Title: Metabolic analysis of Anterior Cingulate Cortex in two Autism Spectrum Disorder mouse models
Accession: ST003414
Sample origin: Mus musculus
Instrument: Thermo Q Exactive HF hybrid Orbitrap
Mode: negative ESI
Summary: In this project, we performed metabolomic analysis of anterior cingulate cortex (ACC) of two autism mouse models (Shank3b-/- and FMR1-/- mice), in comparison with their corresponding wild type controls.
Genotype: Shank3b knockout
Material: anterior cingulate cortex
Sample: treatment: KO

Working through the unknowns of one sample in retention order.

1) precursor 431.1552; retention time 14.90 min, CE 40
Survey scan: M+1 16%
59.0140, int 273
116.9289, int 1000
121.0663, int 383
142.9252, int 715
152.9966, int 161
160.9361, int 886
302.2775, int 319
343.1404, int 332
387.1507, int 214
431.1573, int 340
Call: No formula scored well. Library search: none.

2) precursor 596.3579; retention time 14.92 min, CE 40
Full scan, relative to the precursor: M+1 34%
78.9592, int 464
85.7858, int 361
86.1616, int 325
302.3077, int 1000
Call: Tentative composition C28H55NO10P-. This scan alone may not settle the call. Estimated probability 0.79.
Peak formulas, by exact mass: 302.3077 C18H40NO2- | 78.9592 O3P-
Candidates for C27H54NO8P [M+HCOO]-, with the chance of each: CCCCCCCCCCCCCC(=O)NCCOP(=O)(O)OCC(O)COC(=O)CCCCCCC: 0.08 | CCCCCCCCCCCCCCCC(=O)NCCOP(=O)(O)OCC(O)COC(=O)CCCCC: 0.05 | CCCCCCCCCCCC(=O)NCCOP(=O)(O)OCC(O)COC(=O)CCCCCCCCC: 0.05 | CCCCCCCCCCCC(=O)OCC(O)COP(=O)(O)OCCNC(=O)CCCCCCCCC: 0.03 | CCCCCCCCCCCCCCCC(=O)OCC(O)COP(=O)(O)OCCNC(=O)CCCCC: 0.03 | not listed: 0.76

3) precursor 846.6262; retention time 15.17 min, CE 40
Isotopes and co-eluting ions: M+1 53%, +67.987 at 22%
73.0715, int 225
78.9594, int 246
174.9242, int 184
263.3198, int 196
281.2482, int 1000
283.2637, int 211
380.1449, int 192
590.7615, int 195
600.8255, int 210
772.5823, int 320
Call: Composition C46H89NO10P-; not identified further.

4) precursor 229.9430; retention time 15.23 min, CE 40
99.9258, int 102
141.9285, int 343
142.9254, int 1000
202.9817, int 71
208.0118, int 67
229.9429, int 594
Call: Likely inorganic or metal-containing ion. Estimated probability 0.80.

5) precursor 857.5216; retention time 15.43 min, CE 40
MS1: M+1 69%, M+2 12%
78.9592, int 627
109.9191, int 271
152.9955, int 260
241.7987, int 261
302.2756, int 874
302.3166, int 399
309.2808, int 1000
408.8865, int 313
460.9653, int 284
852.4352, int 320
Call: Tentative composition C45H78O13P-. Estimated probability 0.50.
Peak formulas, by exact mass: 309.2808 C20H37O2- | 152.9955 C3H6O5P- | 78.9592 O3P-

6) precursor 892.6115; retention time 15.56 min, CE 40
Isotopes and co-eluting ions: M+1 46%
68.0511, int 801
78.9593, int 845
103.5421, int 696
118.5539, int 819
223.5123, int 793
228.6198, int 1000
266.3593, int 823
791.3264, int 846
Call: Tentative composition C50H87NO10P-. This scan alone may not settle the call. Much of the strong signal is not assigned to this ion.

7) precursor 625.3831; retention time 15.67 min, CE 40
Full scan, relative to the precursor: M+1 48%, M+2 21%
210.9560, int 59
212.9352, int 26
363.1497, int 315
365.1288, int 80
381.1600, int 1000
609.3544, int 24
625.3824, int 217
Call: Candidate ion formulas, none certain: C31H61O8S2- 0.50; C33H58N2O5PS- 0.50. The first would be C31H62O8S2 as [M-H]-. Assuming C31H61O8S2-: assigned ions: 381.1600 C16H29O8S-, 365.1288 C15H25O8S-, 363.1497 C16H27O7S-, 210.9560 C4H3O8S-. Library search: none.

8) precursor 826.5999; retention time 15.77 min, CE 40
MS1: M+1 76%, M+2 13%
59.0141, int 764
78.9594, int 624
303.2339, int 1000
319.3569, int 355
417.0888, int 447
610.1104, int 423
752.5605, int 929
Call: Tentative composition C46H85NO9P-. Estimated probability 0.64.
Peak formulas, by exact mass: 752.5605 C43H79NO7P- loss of C3H6O2 | 303.2339 C20H31O2- | 78.9594 O3P- | 59.0141 C2H3O2-

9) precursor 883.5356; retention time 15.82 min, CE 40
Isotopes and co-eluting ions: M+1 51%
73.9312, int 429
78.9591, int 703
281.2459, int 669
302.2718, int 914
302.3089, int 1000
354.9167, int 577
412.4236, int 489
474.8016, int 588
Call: Composition C47H80O13P-; not identified further. This scan alone may not settle the call.

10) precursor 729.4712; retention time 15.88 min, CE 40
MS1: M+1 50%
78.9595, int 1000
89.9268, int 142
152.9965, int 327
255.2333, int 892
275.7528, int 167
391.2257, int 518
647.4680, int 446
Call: Tentative composition C39H70O10P-. This scan alone may not settle the call. Estimated probability 0.69.
Peak formulas, by exact mass: 647.4680 C35H68O8P- loss of C4H2O2 | 391.2257 C19H36O6P- | 255.2333 C16H31O2- | 152.9965 C3H6O5P- | 78.9595 O3P-

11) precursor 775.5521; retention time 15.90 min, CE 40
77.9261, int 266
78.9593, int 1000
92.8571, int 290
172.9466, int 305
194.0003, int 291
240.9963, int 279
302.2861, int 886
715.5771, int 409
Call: Probably PA 38:1, C41H79O8P, as [M+HCOO]-. Much of the strong signal is not assigned to this ion. The spectrum may be mixed.

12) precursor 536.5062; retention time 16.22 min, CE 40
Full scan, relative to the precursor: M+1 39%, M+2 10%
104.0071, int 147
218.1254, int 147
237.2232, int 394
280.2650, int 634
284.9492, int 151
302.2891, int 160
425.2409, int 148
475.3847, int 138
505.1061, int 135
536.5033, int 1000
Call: Candidate ion formulas, none certain: C34H66NO3- 0.58. The first would be C34H67NO3 as [M-H]-. Assuming C34H66NO3-: fragments: 280.2650 C18H34NO-, 237.2232 C16H29O-. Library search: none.

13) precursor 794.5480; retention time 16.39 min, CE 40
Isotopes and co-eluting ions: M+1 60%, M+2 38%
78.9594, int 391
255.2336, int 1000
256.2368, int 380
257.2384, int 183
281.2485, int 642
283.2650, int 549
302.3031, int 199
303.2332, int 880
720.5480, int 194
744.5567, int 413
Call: Probably PC 34:1, C42H82NO8P, as [M+Cl]-. This ion alone may not settle the call. Estimated probability 0.71.
Peak formulas, by exact mass: 720.5480 C40H80ClNO5P- loss of C2H2O3 | 303.2332 C20H31O2- | 283.2650 C18H35O2- | 255.2336 C16H31O2-

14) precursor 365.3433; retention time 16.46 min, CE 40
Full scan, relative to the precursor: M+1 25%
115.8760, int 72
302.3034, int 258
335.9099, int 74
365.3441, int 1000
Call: Composition C24H45O2-; not identified further.

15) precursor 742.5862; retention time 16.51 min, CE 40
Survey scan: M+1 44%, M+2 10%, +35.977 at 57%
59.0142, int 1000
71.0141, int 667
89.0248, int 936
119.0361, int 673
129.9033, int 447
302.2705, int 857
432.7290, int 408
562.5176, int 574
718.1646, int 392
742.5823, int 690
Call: Probably HexCer 36:1;O3, C42H81NO9, as [M-H]-. Estimated probability 0.80.
Peak formulas, by exact mass: 742.5823 C42H80NO9- precursor | 302.2705 C17H36NO3- | 119.0361 C4H7O4- | 89.0248 C3H5O3- | 71.0141 C3H3O2- | 59.0142 C2H3O2-

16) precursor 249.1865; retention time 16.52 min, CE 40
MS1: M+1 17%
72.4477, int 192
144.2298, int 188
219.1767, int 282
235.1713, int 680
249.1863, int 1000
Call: Composition C16H25O2-; not identified further. Estimated probability 0.99.
Peak formulas, by exact mass: 249.1863 C16H25O2- precursor | 235.1713 C15H23O2- loss of CH2 | 219.1767 C15H23O- loss of CH2O

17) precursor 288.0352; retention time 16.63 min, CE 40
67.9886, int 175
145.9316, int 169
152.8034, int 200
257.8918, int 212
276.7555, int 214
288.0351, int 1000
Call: Likely inorganic or metal-containing ion. Estimated probability 0.65.

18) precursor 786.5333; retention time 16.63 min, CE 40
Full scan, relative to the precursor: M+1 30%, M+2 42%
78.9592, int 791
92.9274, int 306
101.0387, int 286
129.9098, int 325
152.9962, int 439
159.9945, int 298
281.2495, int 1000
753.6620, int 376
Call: A weak lead: PS 36:2, C42H78NO10P, [M-H]-. Estimated probability 0.55.
Peak formulas, by exact mass: 281.2495 C18H33O2- | 159.9945 C5H5O4P-• | 152.9962 C3H6O5P- | 78.9592 O3P-

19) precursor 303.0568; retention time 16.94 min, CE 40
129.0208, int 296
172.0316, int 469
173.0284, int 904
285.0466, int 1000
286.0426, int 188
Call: Precursor loses H2O to 285.0466. Candidate ion formulas, none certain: C13H11N4O3S- 0.89. The first would be C13H12N4O3S as [M-H]-. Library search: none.
